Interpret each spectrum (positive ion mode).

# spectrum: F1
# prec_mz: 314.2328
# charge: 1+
- 83.0494	310 (C5H7O+)
- 85.0286	121 (C4H5O2+)
- 95.0492	116 (C6H7O+)
- 95.0854	135 (C7H11+)
- 99.0440	123 (C5H7O2+)
- 107.0856	172 (C8H11+)
- 109.0648	136 (C7H9O+)
- 116.1068	160
- 123.0806	152 (C8H11O+)
- 133.1013	109 (C10H13+)
- 135.0809	113 (C9H11O+)
- 141.0911	117 (C8H13O2+)
- 149.0963	250 (C10H13O+)
- 153.0914	220 (C9H13O2+)
- 154.1227	184 (C9H16NO+)
- 159.1173	106 (C12H15+)
- 167.1064	122 (C10H15O2+)
- 177.0916	293
- 193.1223	100
- 195.1017	211
- 196.1332	344 (C11H18NO2+)
- 205.1588	187 (C14H21O+)
- 214.1438	398 (C11H20NO3+)
- 219.1380	102 (C14H19O2+ (C3H13NO2 lost))
- 233.1539	436 (C15H21O2+ (C2H11NO2 lost))
- 237.1481	104 (C14H21O3+ (C3H11NO lost))
- 251.1278	177
- 251.1649	999 (C15H23O3+ (C2H9NO lost))
- 261.1475	128
- 269.1759	108 (C15H25O4+ (C2H7N lost))
- 279.1260	104
- 279.1591	376
- 296.2140	102
- 296.9984	137
- 297.1335	174
- 297.1686	226
END
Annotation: Ion formula probably C17H32NO4+. (p = 0.84). RT = 418 s

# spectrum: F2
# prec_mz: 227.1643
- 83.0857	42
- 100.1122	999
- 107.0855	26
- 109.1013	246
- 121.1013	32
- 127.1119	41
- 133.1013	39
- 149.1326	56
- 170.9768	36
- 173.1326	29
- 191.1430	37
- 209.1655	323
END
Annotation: C13H23O3+; most likely C13H22O3 as [M+H]+. No structure assigned. Much of the strong signal is not assigned to this ion. RT = 411 s

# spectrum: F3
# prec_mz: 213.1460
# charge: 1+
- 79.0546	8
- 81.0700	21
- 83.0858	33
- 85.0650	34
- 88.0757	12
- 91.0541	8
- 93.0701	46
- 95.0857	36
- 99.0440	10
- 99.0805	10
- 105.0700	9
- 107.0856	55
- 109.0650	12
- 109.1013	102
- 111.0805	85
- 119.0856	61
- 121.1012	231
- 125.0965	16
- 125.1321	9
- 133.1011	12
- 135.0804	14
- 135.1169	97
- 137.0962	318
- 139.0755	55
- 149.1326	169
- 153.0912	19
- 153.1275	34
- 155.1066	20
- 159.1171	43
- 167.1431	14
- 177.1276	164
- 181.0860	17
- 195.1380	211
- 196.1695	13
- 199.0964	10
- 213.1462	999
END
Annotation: The ion is C10H22NaO3+. Another ion of the same compound would help confirm this. RT = 412 s

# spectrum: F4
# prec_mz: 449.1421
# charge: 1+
- 81.0701	6 (C6H9+)
- 87.0440	9 (C4H7O2+)
- 89.0599	42 (C4H9O2+)
- 90.0142	6
- 95.0492	22 (C6H7O+)
- 99.0439	17 (C5H7O2+)
- 99.0800	7 (C6H11O+)
- 105.0704	8 (C8H9+)
- 107.0856	7 (C8H11+)
- 111.0437	6 (C6H7O2+)
- 128.1639	6
- 129.0543	5 (C6H9O3+)
- 133.0857	24 (C6H13O3+)
- 133.1010	7 (C10H13+)
- 139.0752	14 (C8H11O2+)
- 143.0856	7 (C11H11+)
- 149.0233	18 (C8H5O3+)
- 155.0700	13 (C8H11O3+)
- 159.1173	6 (C12H15+)
- 169.1023	6 (C13H13+)
- 173.0812	9 (C8H13O4+)
- 193.0498	123 (C10H9O4+)
- 199.1095	7 (C12H16NaO+)
- 215.0316	112 (C10H8NaO4+)
- 277.0684	14 (C12H14NaO6+)
- 281.0749	6
- 281.1026	66 (C14H17O6+)
- 283.1154	79 (C12H20NaO6+)
- 325.1826	6
- 449.1414	999 (precursor)
END
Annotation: C20H26NaO10+; most likely C20H26O10 as [M+Na]+. No structure assigned. (p = 0.83). RT = 414 s.
Structure candidates for C20H26O10 [M+Na]+, most likely first: 0.12 O=C(O)CCCCC(=O)OCCOCCOCCOC(=O)c1ccc(C(=O)O)cc1 (in silico); 0.88 other

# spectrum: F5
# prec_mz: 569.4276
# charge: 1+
- 81.0701	37
- 98.0965	150 (C6H12N+)
- 99.0805	40 (C6H11O+)
- 100.1121	81 (C6H14N+)
- 111.0441	32
- 116.1071	40 (C6H14NO+)
- 128.0706	74 (C6H10NO2+)
- 140.0705	26
- 182.1540	89 (C11H20NO+)
- 198.1489	123 (C11H20NO2+)
- 209.1649	98 (C12H21N2O+)
- 210.1489	629 (C12H20NO2+)
- 225.1599	24
- 226.1439	347 (C12H20NO3+)
- 227.1755	120 (C12H23N2O2+)
- 228.1595	81 (C12H22NO3+)
- 244.2021	156 (C12H26N3O2+)
- 324.2647	40
- 325.2488	74 (C18H33N2O3+)
- 336.2285	88 (C18H30N3O3+)
- 337.2123	274 (C18H29N2O4+)
- 342.2753	89 (C18H36N3O3+)
- 354.2389	360 (C18H32N3O4+)
- 434.3018	22
- 451.3280	185 (C24H43N4O4+)
- 452.3119	192 (C24H42N3O5+)
- 469.3386	999 (C24H45N4O5+)
- 569.4277	33 (precursor)
END
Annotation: C30H57N4O6+; most likely C30H56N4O6 as [M+H]+. No structure assigned. (p = 0.80). RT = 412 s

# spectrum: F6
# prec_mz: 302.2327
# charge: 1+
- 81.0699	89 (C6H9+)
- 85.0648	112 (C5H9O+)
- 99.0441	375 (C5H7O2+)
- 99.0808	78 (C6H11O+)
- 107.0854	112 (C8H11+)
- 109.0649	160 (C7H9O+)
- 111.0805	270 (C7H11O+)
- 113.0597	66 (C6H9O2+)
- 119.0859	77 (C9H11+)
- 121.1017	88 (C9H13+)
- 123.0806	104 (C8H11O+)
- 125.0963	81 (C8H13O+)
- 128.1071	198 (C7H14NO+)
- 133.1016	100 (C10H13+)
- 151.1117	90 (C10H15O+)
- 161.1329	75 (C12H17+)
- 165.0914	76 (C10H13O2+)
- 167.1066	81
- 169.0858	102
- 175.1484	101 (C13H19+)
- 179.1071	132
- 189.1278	76 (C13H17O+)
- 193.1595	76 (C13H21O+)
- 207.1376	150 (C13H19O2+ (C3H13NO2 lost))
- 209.1176	999
- 217.1234	94
- 221.1541	208 (C14H21O2+ (C2H11NO2 lost))
- 225.1119	88
- 235.1334	250
- 239.1642	332 (C14H23O3+ (C2H9NO lost))
- 240.1965	262 (C14H26NO2+ (C2H6O2 lost))
- 249.1479	73
- 253.1440	739
- 257.1567	107
- 267.1582	120
- 270.1715	74
END
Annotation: Ion formula probably C16H32NO4+. This scan alone may not settle the call. (p = 0.82). RT = 422 s

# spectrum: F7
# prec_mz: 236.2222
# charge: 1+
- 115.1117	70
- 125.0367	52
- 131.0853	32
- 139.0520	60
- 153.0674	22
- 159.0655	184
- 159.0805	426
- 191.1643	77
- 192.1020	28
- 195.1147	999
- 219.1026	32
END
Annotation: No formula scored well. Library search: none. RT = 423 s

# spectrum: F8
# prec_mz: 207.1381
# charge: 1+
- 81.0701	102 (C6H9+)
- 85.0651	152 (C5H9O+)
- 91.0543	107 (C7H7+)
- 93.0700	93 (C7H9+)
- 95.0492	157 (C6H7O+)
- 95.0859	59 (C7H11+)
- 99.0441	63 (C5H7O2+)
- 105.0698	211 (C8H9+)
- 107.0857	409 (C8H11+)
- 109.0649	226 (C7H9O+ (C6H10O lost))
- 111.0443	134 (C6H7O2+ (C7H12 lost))
- 119.0855	270 (C9H11+ (C4H8O2 lost))
- 121.0648	66 (C8H9O+ (C5H10O lost))
- 121.1011	175 (C9H13+ (C4H6O2 lost))
- 123.0808	157 (C8H11O+ (C5H8O lost))
- 123.1169	63 (C9H15+ (C4H4O2 lost))
- 129.0696	61 (C10H9+ (C3H10O2 lost))
- 131.0857	110 (C10H11+ (C3H8O2 lost))
- 133.0651	53 (C9H9O+ (C4H10O lost))
- 133.1012	124 (C10H13+ (C3H6O2 lost))
- 137.0597	72 (C8H9O2+ (C5H10 lost))
- 145.1011	154 (C11H13+ (C2H6O2 lost))
- 147.0804	105 (C10H11O+ (C3H8O lost))
- 147.1169	505 (C11H15+ (C2H4O2 lost))
- 149.0963	791 (C10H13O+ (C3H6O lost))
- 151.0325	999
- 151.0756	99 (C9H11O2+ (C4H8 lost))
- 161.0953	134 (C11H13O+ (C2H6O lost))
- 161.1325	128 (C12H17+ (CH2O2 lost))
- 163.1119	57 (C11H15O+ (C2H4O lost))
- 165.0912	69 (C10H13O2+ (C3H6 lost))
- 165.1274	428 (C11H17O+ (C2H2O lost))
- 171.1167	138 (C13H15+ (2 H2O lost))
- 189.0907	131
- 189.1278	380 (C13H17O+ (H2O lost))
- 207.1380	802 (precursor)
END
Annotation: The ion is C13H19O2+. (p = 1.00). RT = 416 s

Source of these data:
Source given for the study: environmental samples
Acquired on: Q Exactive
Setting: coral reef
Material: reef water dissolved organic matter
Title: Moorea2021 Diel PearlJam Recharge
